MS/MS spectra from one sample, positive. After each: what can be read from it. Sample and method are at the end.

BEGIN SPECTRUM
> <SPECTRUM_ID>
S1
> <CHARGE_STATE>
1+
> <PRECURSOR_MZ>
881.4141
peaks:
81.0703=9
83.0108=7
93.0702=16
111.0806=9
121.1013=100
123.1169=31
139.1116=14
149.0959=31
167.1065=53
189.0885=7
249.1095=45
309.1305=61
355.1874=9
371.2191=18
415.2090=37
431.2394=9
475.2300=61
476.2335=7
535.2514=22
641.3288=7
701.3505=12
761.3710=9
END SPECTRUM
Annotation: Small ions: 123.1169 C9H15+, 111.0806 C7H11O+, 93.0702 C7H9+, 81.0703 C6H9+. No formula scored well. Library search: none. RT 6.1 min.

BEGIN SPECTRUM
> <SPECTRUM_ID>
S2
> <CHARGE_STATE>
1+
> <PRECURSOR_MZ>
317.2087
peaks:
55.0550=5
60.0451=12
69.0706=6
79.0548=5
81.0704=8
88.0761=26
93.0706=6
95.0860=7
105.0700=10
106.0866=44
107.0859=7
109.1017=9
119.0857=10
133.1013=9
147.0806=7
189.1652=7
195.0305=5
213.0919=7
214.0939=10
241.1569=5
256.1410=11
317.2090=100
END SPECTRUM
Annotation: Small ions: 133.1013 C10H13+, 119.0857 C9H11+, 109.1017 C8H13+, 107.0859 C8H11+, 106.0866 C4H12NO2+, 105.0700 C8H9+, 95.0860 C7H11+, 93.0706 C7H9+, 88.0761 C4H10NO+, 81.0704 C6H9+, 79.0548 C6H7+, 69.0706 C5H9+, 60.0451 C2H6NO+, 55.0550 C4H7+. No formula scored well. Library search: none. RT 5.9 min.

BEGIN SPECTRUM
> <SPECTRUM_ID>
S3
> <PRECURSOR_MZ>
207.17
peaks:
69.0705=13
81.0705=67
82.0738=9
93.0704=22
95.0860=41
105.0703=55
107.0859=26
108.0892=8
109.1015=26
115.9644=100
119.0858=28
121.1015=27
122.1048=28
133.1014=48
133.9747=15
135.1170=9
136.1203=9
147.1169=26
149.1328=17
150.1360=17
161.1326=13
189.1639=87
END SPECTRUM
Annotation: No formula scored well. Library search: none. RT 6.0 min.

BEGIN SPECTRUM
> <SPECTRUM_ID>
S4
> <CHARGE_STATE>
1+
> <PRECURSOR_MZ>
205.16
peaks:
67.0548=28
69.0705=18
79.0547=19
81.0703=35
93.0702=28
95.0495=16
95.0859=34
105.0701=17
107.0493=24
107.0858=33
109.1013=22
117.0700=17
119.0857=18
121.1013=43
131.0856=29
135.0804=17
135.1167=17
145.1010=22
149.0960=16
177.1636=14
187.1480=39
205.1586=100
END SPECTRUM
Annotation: Small ions: 145.1010 C11H13+, 135.1167 C10H15+, 135.0804 C9H11O+, 131.0856 C10H11+, 119.0857 C9H11+, 117.0700 C9H9+, 109.1013 C8H13+, 107.0858 C8H11+, 107.0493 C7H7O+, 105.0701 C8H9+, 95.0859 C7H11+, 95.0495 C6H7O+, 93.0702 C7H9+, 81.0703 C6H9+, 79.0547 C6H7+, 69.0705 C5H9+, 67.0548 C5H7+. No formula scored well. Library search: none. RT 5.9 min.

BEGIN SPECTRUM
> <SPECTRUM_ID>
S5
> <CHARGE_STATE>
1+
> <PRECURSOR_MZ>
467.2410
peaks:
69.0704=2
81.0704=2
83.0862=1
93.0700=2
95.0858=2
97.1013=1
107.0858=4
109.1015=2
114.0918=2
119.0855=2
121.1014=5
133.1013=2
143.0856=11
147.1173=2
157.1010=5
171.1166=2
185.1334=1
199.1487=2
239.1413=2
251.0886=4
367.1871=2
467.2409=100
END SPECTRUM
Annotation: Small ions: 171.1166 C13H15+, 157.1010 C12H13+, 147.1173 C11H15+, 143.0856 C11H11+, 133.1013 C10H13+, 119.0855 C9H11+, 114.0918 C6H12NO+, 109.1015 C8H13+, 107.0858 C8H11+, 97.1013 C7H13+, 95.0858 C7H11+, 93.0700 C7H9+, 83.0862 C6H11+, 81.0704 C6H9+, 69.0704 C5H9+. No formula scored well. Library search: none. RT 6.0 min.

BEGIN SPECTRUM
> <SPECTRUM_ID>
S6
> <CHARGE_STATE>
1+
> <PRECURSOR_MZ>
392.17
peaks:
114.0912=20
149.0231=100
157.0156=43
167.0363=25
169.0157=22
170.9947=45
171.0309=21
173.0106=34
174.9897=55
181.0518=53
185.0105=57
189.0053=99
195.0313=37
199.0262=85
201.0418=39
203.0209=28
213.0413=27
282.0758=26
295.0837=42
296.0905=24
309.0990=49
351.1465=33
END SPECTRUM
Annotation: Likely metal adduct ion. A better scan would help confirm this. Confidence 0.75. RT 6.0 min.

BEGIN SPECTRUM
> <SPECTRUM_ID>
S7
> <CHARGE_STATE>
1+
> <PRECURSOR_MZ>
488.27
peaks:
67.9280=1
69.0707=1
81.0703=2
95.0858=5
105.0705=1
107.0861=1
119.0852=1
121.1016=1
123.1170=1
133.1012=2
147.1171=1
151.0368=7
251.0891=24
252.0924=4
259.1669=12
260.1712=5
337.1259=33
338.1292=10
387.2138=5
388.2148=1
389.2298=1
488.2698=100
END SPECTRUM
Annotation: Ion formula probably C26H40NaO7+. What was isolated is the M+1 isotope of that ion. Confidence 0.78. RT 5.9 min.

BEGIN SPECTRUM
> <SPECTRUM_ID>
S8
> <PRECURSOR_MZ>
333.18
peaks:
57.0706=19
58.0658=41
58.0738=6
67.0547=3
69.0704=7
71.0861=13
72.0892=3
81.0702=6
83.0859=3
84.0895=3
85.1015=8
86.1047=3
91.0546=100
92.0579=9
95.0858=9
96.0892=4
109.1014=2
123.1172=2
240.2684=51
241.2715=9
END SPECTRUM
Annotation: Small ions: 95.0858 C7H11+, 91.0546 C7H7+, 85.1015 C6H13+, 81.0702 C6H9+, 71.0861 C5H11+, 69.0704 C5H9+, 58.0658 C3H8N+, 57.0706 C4H9+. Possible markers: 91.0546 (benzyl or tropylium). No formula scored well. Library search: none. RT 6.0 min.

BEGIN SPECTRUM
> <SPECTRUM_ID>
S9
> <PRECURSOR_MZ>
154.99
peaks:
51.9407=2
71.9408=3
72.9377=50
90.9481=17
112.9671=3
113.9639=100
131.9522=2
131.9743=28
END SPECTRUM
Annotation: Likely inorganic or metal-containing ion. Confidence 0.80. RT 6.0 min.

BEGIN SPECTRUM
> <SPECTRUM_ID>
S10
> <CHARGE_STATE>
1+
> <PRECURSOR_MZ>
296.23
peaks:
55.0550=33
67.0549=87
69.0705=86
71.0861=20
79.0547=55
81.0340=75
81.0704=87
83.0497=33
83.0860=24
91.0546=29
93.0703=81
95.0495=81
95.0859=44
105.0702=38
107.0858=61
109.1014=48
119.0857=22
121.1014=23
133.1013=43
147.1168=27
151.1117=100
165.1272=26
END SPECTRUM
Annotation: Tentatively the lipid FA 18:3;O (C18H30O3, [M+H]+). What was isolated is the M+1 isotope of that ion. Confidence 0.52. RT 5.9 min.

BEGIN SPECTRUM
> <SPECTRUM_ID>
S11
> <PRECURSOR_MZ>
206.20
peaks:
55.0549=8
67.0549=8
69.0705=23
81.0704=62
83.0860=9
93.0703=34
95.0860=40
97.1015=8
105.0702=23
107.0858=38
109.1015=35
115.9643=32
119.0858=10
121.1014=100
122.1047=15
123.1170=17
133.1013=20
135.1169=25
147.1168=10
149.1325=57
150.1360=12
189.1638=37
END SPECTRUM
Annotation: No formula scored well. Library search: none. RT 6.0 min.

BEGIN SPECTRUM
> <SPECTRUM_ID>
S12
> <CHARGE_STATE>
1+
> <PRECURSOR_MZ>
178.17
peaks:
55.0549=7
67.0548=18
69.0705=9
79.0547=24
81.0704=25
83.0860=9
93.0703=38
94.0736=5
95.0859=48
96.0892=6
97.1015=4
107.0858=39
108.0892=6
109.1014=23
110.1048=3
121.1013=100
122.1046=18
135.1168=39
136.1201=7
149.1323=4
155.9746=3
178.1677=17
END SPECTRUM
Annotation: Small ions: 135.1168 C10H15+, 109.1014 C8H13+, 107.0858 C8H11+. No formula scored well. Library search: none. RT 5.9 min.

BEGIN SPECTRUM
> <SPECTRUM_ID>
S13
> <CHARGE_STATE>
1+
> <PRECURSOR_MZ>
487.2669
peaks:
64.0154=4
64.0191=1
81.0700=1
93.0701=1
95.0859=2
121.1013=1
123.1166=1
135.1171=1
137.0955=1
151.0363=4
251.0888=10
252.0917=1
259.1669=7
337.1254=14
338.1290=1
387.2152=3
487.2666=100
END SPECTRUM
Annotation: Small ions: 95.0859 C7H11+. No formula scored well. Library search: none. RT 5.9 min.

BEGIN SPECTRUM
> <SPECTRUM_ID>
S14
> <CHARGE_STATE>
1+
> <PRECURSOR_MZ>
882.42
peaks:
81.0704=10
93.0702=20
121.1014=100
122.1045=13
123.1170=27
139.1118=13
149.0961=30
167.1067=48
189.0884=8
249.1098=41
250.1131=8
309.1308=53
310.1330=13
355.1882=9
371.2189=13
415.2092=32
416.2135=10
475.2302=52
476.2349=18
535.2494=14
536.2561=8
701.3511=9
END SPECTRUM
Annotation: Ion C42H66NaO18+, likely [M+Na]+ of C42H66O18; structure open. What was isolated is the M+1 isotope of that ion. Confidence 0.72. RT 6.1 min.

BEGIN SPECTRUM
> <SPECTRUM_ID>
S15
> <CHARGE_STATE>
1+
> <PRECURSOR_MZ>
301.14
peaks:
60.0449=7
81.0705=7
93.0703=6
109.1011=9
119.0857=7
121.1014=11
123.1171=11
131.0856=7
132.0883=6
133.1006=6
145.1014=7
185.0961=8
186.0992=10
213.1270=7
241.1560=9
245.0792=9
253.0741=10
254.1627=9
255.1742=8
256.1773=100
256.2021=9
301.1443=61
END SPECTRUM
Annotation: Small ions: 145.1014 C11H13+, 133.1006 C10H13+, 131.0856 C10H11+, 123.1171 C9H15+, 119.0857 C9H11+, 109.1011 C8H13+, 93.0703 C7H9+, 81.0705 C6H9+, 60.0449 C2H6NO+. No formula scored well. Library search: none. RT 6.0 min.

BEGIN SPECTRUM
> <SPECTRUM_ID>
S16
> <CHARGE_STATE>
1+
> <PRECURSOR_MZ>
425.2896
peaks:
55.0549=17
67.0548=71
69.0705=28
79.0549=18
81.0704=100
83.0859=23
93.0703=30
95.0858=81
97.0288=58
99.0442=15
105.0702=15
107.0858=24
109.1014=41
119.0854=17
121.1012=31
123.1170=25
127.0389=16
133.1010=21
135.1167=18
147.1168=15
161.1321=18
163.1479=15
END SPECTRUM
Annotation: Small ions: 163.1479 C12H19+, 161.1321 C12H17+, 147.1168 C11H15+, 135.1167 C10H15+, 133.1010 C10H13+, 123.1170 C9H15+, 119.0854 C9H11+, 109.1014 C8H13+, 107.0858 C8H11+, 105.0702 C8H9+, 99.0442 C5H7O2+, 97.0288 C5H5O2+, 95.0858 C7H11+, 93.0703 C7H9+, 83.0859 C6H11+, 81.0704 C6H9+, 79.0549 C6H7+, 69.0705 C5H9+, 67.0548 C5H7+, 55.0549 C4H7+. No formula scored well. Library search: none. RT 5.9 min.

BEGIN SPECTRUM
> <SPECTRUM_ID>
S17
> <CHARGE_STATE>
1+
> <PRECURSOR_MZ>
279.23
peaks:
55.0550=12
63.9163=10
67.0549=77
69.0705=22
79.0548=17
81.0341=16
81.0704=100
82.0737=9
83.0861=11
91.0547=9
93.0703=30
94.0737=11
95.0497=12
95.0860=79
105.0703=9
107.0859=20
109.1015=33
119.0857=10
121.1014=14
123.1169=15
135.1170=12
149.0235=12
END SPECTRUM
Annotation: Small ions: 135.1170 C10H15+, 123.1169 C9H15+, 83.0861 C6H11+, 79.0548 C6H7+, 69.0705 C5H9+, 67.0549 C5H7+, 55.0550 C4H7+. No formula scored well. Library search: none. RT 6.0 min.

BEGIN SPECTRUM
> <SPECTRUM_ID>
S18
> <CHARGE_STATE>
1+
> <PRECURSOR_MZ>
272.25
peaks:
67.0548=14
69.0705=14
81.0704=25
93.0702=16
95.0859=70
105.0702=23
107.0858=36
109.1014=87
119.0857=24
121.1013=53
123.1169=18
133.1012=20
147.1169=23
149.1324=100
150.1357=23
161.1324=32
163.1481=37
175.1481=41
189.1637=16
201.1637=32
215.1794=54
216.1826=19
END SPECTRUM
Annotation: Small ions: 69.0705 C5H9+, 67.0548 C5H7+. No formula scored well. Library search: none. RT 6.0 min.

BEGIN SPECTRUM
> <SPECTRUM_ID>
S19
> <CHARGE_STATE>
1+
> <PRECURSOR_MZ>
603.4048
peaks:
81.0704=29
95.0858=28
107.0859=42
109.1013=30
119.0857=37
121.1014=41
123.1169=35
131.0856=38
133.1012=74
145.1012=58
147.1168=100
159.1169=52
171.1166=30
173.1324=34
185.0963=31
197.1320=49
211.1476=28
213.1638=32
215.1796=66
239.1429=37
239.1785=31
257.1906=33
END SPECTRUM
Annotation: Small ions: 173.1324 C13H17+, 171.1166 C13H15+, 159.1169 C12H15+, 147.1168 C11H15+, 145.1012 C11H13+, 133.1012 C10H13+, 131.0856 C10H11+, 123.1169 C9H15+, 119.0857 C9H11+, 109.1013 C8H13+, 107.0859 C8H11+, 95.0858 C7H11+, 81.0704 C6H9+. No formula scored well. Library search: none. RT 6.0 min.

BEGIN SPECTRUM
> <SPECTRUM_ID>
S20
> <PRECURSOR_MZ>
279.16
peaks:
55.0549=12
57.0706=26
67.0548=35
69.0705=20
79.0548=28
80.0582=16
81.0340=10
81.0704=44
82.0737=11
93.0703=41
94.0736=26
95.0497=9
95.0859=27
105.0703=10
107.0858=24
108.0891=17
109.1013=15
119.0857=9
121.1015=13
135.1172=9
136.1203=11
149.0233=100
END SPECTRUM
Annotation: Small ions: 135.1172 C10H15+, 119.0857 C9H11+, 109.1013 C8H13+, 107.0858 C8H11+, 105.0703 C8H9+, 95.0859 C7H11+, 95.0497 C6H7O+, 93.0703 C7H9+, 81.0704 C6H9+, 81.0340 C5H5O+, 79.0548 C6H7+, 69.0705 C5H9+, 67.0548 C5H7+, 57.0706 C4H9+, 55.0549 C4H7+. No formula scored well. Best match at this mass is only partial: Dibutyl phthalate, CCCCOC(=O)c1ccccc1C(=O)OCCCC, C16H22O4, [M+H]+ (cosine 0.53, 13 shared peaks). RT 6.0 min.

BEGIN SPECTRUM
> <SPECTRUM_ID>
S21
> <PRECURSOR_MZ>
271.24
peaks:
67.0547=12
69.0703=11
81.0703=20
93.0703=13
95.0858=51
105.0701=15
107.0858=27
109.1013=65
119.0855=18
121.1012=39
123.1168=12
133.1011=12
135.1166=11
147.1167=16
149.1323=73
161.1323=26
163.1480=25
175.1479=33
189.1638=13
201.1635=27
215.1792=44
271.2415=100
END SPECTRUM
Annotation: Small ions: 163.1480 C12H19+, 161.1323 C12H17+, 149.1323 C11H17+, 147.1167 C11H15+, 135.1166 C10H15+, 133.1011 C10H13+, 123.1168 C9H15+, 109.1013 C8H13+, 107.0858 C8H11+, 95.0858 C7H11+, 93.0703 C7H9+, 81.0703 C6H9+, 69.0703 C5H9+, 67.0547 C5H7+. No formula scored well. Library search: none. RT 6.0 min.

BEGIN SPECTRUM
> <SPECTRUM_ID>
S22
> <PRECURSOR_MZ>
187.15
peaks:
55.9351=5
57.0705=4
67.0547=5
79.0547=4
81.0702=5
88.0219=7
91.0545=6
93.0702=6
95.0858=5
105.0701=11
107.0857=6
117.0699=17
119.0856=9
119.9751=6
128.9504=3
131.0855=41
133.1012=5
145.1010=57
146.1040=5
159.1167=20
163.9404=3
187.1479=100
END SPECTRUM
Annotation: Small ions: 159.1167 C12H15+, 133.1012 C10H13+, 131.0855 C10H11+, 119.0856 C9H11+, 117.0699 C9H9+, 107.0857 C8H11+, 105.0701 C8H9+, 95.0858 C7H11+, 93.0702 C7H9+, 91.0545 C7H7+, 81.0702 C6H9+, 79.0547 C6H7+, 67.0547 C5H7+, 57.0705 C4H9+. No formula scored well. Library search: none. RT 5.9 min.

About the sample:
Organism: Euphorbiaceae
Acquired on: Q-Exactive Plus
Preparation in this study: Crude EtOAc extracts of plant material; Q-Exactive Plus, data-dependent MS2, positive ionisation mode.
Sample: material: plant crude extract; extract: ethyl acetate; setting: New Caledonia; method: Q-Exactive Plus, ddMS2, positive mode
Data set: New Caledonian Euphorbiaceae part1
